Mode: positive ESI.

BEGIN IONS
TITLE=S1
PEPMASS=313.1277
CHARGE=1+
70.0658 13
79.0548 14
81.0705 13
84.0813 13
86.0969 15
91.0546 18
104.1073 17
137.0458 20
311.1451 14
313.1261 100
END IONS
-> Low-mass fragments fit 104.1073 C5H14NO+, 91.0546 C7H7+, 86.0969 C5H12N+, 84.0813 C5H10N+, 81.0705 C6H9+, 79.0548 C6H7+, 70.0658 C4H8N+. Commonly read as 104.1073 (choline), 91.0546 (benzyl or tropylium), 84.0813 (lysine or pipecolate immonium), though other structures fit. Formula: undetermined. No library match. Eluted at 134 s.

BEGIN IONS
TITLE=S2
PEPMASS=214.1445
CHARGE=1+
67.0549 45 C5H7+
69.0705 38 C5H9+
81.0704 46 C6H9+
91.0547 40 C7H7+
93.0703 46 C7H9+
95.0859 57 C7H11+
137.0598 38 C8H9O2+
154.1226 38 C9H16NO+
168.1382 80 C10H18NO+
214.1437 100 precursor
END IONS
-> Best ion formula, uncertain: C11H20NO3+. Estimated probability 0.87. Eluted at 134 s.

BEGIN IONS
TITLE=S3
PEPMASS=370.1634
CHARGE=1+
67.0549 90 C5H7+
70.0657 100 C4H8N+
79.0548 69 C6H7+
81.0705 72 C6H9+
86.0969 94 C5H12N+
104.1074 85 C5H14NO+
110.0716 100
184.0734 76 C5H15NO4P+
229.1430 91 C12H21O4+
368.2157 86
END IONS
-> Best ion formula, uncertain: C14H29NO8P+. A better scan would help confirm this. Estimated probability 0.89. Eluted at 134 s.

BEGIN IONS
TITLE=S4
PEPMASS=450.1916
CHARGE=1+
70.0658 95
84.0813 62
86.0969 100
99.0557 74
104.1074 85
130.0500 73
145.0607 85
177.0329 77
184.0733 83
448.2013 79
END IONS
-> Low-mass fragments fit 145.0607 C5H9N2O3+, 130.0500 C5H8NO3+, 104.1074 C5H14NO+, 99.0557 C4H7N2O+, 86.0969 C5H12N+, 84.0813 C5H10N+, 70.0658 C4H8N+. Commonly read as 104.1074 (choline), 84.0813 (lysine or pipecolate immonium), 70.0658 (proline immonium), though other structures fit. Formula: undetermined. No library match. Eluted at 135 s.

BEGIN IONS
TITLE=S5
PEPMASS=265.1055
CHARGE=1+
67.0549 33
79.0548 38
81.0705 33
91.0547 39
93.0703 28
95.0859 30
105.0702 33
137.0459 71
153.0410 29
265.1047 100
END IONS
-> Low-mass fragments fit 105.0702 C8H9+, 95.0859 C7H11+, 93.0703 C7H9+, 91.0547 C7H7+, 81.0705 C6H9+, 79.0548 C6H7+, 67.0549 C5H7+. Commonly read as 91.0547 (benzyl or tropylium), though other structures fit. Formula: undetermined. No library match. Eluted at 135 s.

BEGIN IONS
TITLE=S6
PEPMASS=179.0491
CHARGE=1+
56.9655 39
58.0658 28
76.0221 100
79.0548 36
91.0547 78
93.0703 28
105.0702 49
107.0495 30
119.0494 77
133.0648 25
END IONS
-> [M+H]+ of C5H10N2O3S; probably Cys-gly, NC(CS)C(=O)NCC(=O)O or a near isomer. Eluted at 135 s.

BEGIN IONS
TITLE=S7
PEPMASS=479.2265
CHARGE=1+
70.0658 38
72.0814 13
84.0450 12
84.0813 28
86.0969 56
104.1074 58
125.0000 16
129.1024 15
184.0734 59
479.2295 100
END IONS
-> Low-mass fragments fit 104.1074 C5H14NO+, 86.0969 C5H12N+, 84.0813 C5H10N+, 84.0450 C4H6NO+, 72.0814 C4H10N+, 70.0658 C4H8N+. Commonly read as 104.1074 (choline), 84.0813 (lysine or pipecolate immonium), 84.0450 (glutamate or glutamine fragment), though other structures fit. Formula: undetermined. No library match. Eluted at 135 s.

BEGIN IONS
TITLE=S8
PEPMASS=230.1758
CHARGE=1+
55.0550 6 C4H7+
67.0549 5 C5H7+
70.0657 6 C4H8N+
72.0814 14 C4H10N+
95.0860 5 C7H11+
166.1590 11 C11H20N+
184.1697 100 C11H22NO+
185.1731 11
230.1751 19 precursor
END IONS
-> Ion C12H24NO3+, likely [M+H]+ of C12H23NO3; structure open. Class: Carboxylic acids and derivatives. Estimated probability 0.83. Eluted at 136 s.

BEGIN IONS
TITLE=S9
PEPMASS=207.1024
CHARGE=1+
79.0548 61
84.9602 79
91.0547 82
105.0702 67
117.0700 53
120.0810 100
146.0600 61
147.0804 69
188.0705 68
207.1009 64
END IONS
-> Low-mass fragments fit 117.0700 C9H9+, 105.0702 C8H9+, 91.0547 C7H7+, 79.0548 C6H7+. Commonly read as 91.0547 (benzyl or tropylium), though other structures fit. Formula: undetermined. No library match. Eluted at 136 s.

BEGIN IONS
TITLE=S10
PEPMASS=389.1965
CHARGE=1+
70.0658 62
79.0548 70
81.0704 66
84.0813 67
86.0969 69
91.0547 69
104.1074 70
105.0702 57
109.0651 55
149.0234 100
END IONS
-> Low-mass fragments fit 105.0702 C8H9+, 104.1074 C5H14NO+, 91.0547 C7H7+, 86.0969 C5H12N+, 84.0813 C5H10N+, 81.0704 C6H9+, 79.0548 C6H7+, 70.0658 C4H8N+. Commonly read as 104.1074 (choline), 91.0547 (benzyl or tropylium), 84.0813 (lysine or pipecolate immonium), though other structures fit. Formula candidates: C23H25N4O2+, score 0.28. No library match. Eluted at 136 s.

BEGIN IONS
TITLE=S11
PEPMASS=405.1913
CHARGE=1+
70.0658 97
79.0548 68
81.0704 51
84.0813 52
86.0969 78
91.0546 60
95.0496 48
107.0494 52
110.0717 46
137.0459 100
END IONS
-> Low-mass fragments fit 95.0496 C6H7O+, 91.0546 C7H7+, 86.0969 C5H12N+, 84.0813 C5H10N+, 81.0704 C6H9+, 79.0548 C6H7+, 70.0658 C4H8N+. Commonly read as 91.0546 (benzyl or tropylium), 84.0813 (lysine or pipecolate immonium), 70.0658 (proline immonium), though other structures fit. Formula candidates: C23H25N4O3+, score 0.38. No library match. Eluted at 136 s.

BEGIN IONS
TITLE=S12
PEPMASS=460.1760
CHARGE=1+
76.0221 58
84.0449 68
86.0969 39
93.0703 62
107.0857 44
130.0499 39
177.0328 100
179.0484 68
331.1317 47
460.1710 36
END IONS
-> Low-mass fragments fit 130.0499 C5H8NO3+, 107.0857 C8H11+, 93.0703 C7H9+, 86.0969 C5H12N+, 84.0449 C4H6NO+. Commonly read as 84.0449 (glutamate or glutamine fragment), though other structures fit. Formula candidates: C19H30N3O8S+, score 0.11. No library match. Eluted at 137 s.

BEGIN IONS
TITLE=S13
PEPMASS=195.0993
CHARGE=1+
69.0453 13
79.0548 9 C6H7+
81.0340 11 C5H5O+
83.0860 9 C6H11+
91.0546 12 C7H7+
93.0703 10 C7H9+
105.0701 10 C8H9+
114.1279 11
135.0441 25
165.0883 100 C8H14NaO2+
END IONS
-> Best ion formula, uncertain: C9H16NaO3+. This spectrum alone may not be enough to confirm it. Estimated probability 0.63. Eluted at 137 s.

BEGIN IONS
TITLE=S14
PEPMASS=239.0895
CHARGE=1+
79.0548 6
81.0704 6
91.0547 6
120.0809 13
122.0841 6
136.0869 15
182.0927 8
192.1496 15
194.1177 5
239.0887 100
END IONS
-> Low-mass fragments fit 136.0869 C7H10N3+, 120.0809 C8H10N+, 81.0704 C6H9+, 79.0548 C6H7+. Commonly read as 120.0809 (phenylalanine immonium), though other structures fit. Formula: undetermined. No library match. Eluted at 137 s.

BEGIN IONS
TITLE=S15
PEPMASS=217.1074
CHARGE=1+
55.0550 36 C4H7+
67.0548 13 C5H7+
83.0496 55 C5H7O+
89.0601 13 C4H9O2+
91.0546 13 C7H7+
101.0601 24 C5H9O2+
111.0443 89 C6H7O2+
155.0702 100 C8H11O3+
173.0809 85 C8H13O4+
217.1062 95 precursor
END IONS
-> Ion C10H17O5+, likely [M+H]+ of C10H16O5; structure open. A better scan would help confirm this. Estimated probability 0.82. Eluted at 138 s.
Ranked candidates: Lactone G (AA-DEG), O=C1CCCCC(=O)OCCOCCO1 as [M+H]+, p=30%; bis(2-hydroxyethyl) hexanedioate, O=C(CCCCC(=O)OCCO)OCCO as [M+H-H2O]+, p=11%; not listed, p=59%

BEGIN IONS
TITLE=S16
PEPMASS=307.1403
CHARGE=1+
69.0705 7 C5H9+
85.0289 33 C4H5O2+
86.0322 10
110.0351 16
136.0142 8
137.0458 18 C4H9O5+
153.0407 100 C4H9O6+
154.0248 13
305.2149 20
307.1407 35 precursor
END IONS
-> Best ion formula, uncertain: C13H23O8+. This spectrum alone may not be enough to confirm it. Estimated probability 0.57. Eluted at 138 s.

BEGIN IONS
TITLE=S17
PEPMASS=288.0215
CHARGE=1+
65.0392 10 C5H5+
68.0501 10 C4H6N+
92.0498 48 C6H6N+
108.0446 75 C6H6NO+
109.0479 10
110.0602 6 C6H8NO+
132.0138 6
156.0112 100 C6H6NO2S+
157.0149 14
158.0065 16
END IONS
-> [M+H]+ of C10H10ClN3O3S; best candidate, uncertain: Cc1onc(NS(=O)(=O)c2ccc(N)cc2)c1Cl. A better scan would help confirm this. Estimated probability 0.53. Eluted at 138 s.
Ranked candidates for C10H10ClN3O3S [M+H]+: Cc1onc(NS(=O)(=O)c2ccc(N)cc2)c1Cl, p=53%; not listed, p=47%

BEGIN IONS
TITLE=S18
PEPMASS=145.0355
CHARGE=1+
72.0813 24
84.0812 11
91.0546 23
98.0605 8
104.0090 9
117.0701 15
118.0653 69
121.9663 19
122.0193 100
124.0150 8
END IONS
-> Formula: undetermined. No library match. Eluted at 138 s.

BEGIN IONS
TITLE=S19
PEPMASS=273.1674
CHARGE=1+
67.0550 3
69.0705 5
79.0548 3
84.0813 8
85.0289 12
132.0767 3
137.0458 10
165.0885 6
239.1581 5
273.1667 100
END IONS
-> Low-mass fragments fit 84.0813 C5H10N+, 79.0548 C6H7+, 69.0705 C5H9+, 67.0550 C5H7+. Commonly read as 84.0813 (lysine or pipecolate immonium), though other structures fit. Formula: undetermined. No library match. Eluted at 138 s.

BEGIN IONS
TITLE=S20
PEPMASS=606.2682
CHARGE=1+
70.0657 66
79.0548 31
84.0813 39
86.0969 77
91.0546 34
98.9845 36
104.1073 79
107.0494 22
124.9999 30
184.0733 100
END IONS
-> Low-mass fragments fit 104.1073 C5H14NO+, 91.0546 C7H7+, 86.0969 C5H12N+, 84.0813 C5H10N+, 79.0548 C6H7+, 70.0657 C4H8N+. Commonly read as 104.1073 (choline), 91.0546 (benzyl or tropylium), 84.0813 (lysine or pipecolate immonium), though other structures fit. Formula: undetermined. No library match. Eluted at 138 s.

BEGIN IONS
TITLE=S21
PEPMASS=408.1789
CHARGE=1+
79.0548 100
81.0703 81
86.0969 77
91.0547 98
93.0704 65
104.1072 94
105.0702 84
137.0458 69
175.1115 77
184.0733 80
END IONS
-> Low-mass fragments fit 105.0702 C8H9+, 104.1072 C5H14NO+, 93.0704 C7H9+, 91.0547 C7H7+, 86.0969 C5H12N+, 81.0703 C6H9+, 79.0548 C6H7+. Commonly read as 104.1072 (choline), 91.0547 (benzyl or tropylium), though other structures fit. Formula candidates: C24H26NO5+, score 0.36. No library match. Eluted at 138 s.

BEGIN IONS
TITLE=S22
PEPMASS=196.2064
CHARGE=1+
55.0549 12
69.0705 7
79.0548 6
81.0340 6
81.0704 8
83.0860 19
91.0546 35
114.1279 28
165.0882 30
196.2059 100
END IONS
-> Ion C13H26N+, likely [M+H]+ of C13H25N; structure open. Eluted at 139 s.

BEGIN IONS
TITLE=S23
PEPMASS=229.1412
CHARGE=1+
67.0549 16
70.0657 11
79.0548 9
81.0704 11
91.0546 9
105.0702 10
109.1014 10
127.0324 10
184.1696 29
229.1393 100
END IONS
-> Low-mass fragments fit 70.0657 C4H8N+. Commonly read as 70.0657 (proline immonium), though other structures fit. Formula: undetermined. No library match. Eluted at 139 s.

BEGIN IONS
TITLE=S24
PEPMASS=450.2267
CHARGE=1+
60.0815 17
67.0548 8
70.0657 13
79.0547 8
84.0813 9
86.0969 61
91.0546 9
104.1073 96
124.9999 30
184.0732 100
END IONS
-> Low-mass fragments fit 104.1073 C5H14NO+, 91.0546 C7H7+, 86.0969 C5H12N+, 84.0813 C5H10N+, 79.0547 C6H7+, 70.0657 C4H8N+, 67.0548 C5H7+, 60.0815 C3H10N+. Commonly read as 104.1073 (choline), though other structures fit. Formula: undetermined. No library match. Eluted at 139 s.

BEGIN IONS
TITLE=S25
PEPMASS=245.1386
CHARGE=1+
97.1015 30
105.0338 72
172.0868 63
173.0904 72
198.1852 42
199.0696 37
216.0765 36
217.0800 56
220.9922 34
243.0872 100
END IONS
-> Low-mass fragments fit 172.0868 C10H10N3+, 97.1015 C7H13+. Formula: undetermined. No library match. Eluted at 139 s.

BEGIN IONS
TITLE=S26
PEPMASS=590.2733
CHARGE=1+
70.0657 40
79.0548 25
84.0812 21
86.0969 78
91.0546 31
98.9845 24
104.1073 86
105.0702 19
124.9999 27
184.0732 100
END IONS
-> Low-mass fragments fit 105.0702 C8H9+, 104.1073 C5H14NO+, 91.0546 C7H7+, 86.0969 C5H12N+, 84.0812 C5H10N+, 79.0548 C6H7+, 70.0657 C4H8N+. Commonly read as 104.1073 (choline), 91.0546 (benzyl or tropylium), 84.0812 (lysine or pipecolate immonium), though other structures fit. Formula candidates: C27H45NO11P+, score 0.38. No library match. Eluted at 140 s.

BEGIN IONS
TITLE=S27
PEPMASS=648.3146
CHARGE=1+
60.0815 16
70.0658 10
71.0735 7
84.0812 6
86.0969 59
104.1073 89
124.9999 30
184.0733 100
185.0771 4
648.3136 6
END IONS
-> Low-mass fragments fit 104.1073 C5H14NO+, 86.0969 C5H12N+, 84.0812 C5H10N+, 70.0658 C4H8N+, 60.0815 C3H10N+. Commonly read as 104.1073 (choline), though other structures fit. Formula: undetermined. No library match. Eluted at 140 s.

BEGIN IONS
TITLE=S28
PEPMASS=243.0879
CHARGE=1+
69.0705 4
105.0338 5 C7H5O+
130.1228 4
170.0708 4
172.0868 36 C10H10N3+
198.0661 15 C11H8N3O+
198.1852 22
200.0819 5 C11H10N3O+
216.0765 23 C11H10N3O2+
243.0873 100 precursor
END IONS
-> Likely lumichrome, Cc1cc2nc3[nH]c(=O)[nH]c(=O)c3nc2cc1C (C12H10N4O2, [M+H]+). Estimated probability 0.90. Eluted at 140 s.
Ranked candidates for C12H10N4O2 [M+H]+: lumichrome, Cc1cc2nc3[nH]c(=O)[nH]c(=O)c3nc2cc1C, p=90%; 6,9-dimethyl-1H-benzo[g]pteridine-2,4-dione, Cc1ccc(C)c2nc3c(=O)[nH]c(=O)[nH]c3nc12, p=4%; not listed, p=6%

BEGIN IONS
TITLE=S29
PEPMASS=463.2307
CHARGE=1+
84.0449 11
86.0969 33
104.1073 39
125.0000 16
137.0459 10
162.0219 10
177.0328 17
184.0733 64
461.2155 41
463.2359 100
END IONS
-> Low-mass fragments fit 104.1073 C5H14NO+, 86.0969 C5H12N+, 84.0449 C4H6NO+. Commonly read as 104.1073 (choline), 84.0449 (glutamate or glutamine fragment), though other structures fit. Formula: undetermined. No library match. Eluted at 140 s.

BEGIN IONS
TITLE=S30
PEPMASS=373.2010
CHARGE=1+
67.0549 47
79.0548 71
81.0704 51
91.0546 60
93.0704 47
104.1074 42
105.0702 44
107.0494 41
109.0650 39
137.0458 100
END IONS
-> Low-mass fragments fit 105.0702 C8H9+, 104.1074 C5H14NO+, 93.0704 C7H9+, 91.0546 C7H7+, 81.0704 C6H9+, 79.0548 C6H7+, 67.0549 C5H7+. Commonly read as 104.1074 (choline), 91.0546 (benzyl or tropylium), though other structures fit. Formula candidates: C23H25N4O+, score 0.24. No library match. Eluted at 141 s.

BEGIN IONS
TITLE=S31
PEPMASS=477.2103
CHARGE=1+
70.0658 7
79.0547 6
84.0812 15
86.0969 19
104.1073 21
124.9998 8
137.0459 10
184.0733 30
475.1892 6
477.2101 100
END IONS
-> Low-mass fragments fit 104.1073 C5H14NO+, 86.0969 C5H12N+, 84.0812 C5H10N+, 79.0547 C6H7+, 70.0658 C4H8N+. Commonly read as 104.1073 (choline), 84.0812 (lysine or pipecolate immonium), 70.0658 (proline immonium), though other structures fit. Formula: undetermined. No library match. Eluted at 141 s.

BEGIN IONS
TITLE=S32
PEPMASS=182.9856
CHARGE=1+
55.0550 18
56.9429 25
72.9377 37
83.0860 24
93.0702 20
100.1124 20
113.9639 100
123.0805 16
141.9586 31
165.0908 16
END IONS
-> Likely iron adduct ion: FeC5H7N2O2+. Estimated probability 0.92. Eluted at 141 s.

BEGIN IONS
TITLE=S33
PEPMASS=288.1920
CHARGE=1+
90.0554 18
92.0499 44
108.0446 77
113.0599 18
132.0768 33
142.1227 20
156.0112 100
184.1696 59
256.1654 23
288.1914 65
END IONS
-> Low-mass fragments fit 92.0499 C6H6N+, 90.0554 C3H8NO2+. Formula: undetermined. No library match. Eluted at 141 s.

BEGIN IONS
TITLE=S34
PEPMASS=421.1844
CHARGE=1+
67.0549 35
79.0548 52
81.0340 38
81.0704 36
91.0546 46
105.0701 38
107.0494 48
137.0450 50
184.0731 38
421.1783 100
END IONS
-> Low-mass fragments fit 105.0701 C8H9+, 91.0546 C7H7+, 81.0704 C6H9+, 81.0340 C5H5O+, 79.0548 C6H7+, 67.0549 C5H7+. Commonly read as 91.0546 (benzyl or tropylium), though other structures fit. Formula: undetermined. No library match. Eluted at 142 s.

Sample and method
Organism: Mus musculus
Instrument: Q Exactive
Study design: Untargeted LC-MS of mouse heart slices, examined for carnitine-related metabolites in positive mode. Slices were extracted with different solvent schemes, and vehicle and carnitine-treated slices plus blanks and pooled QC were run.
Method: C8 column, positive mode, Q Exactive
Latitude and longitude as deposited: 35.19 N, 97.44 W
Extract: methanol-water (1:1)
Material: heart slices
Study: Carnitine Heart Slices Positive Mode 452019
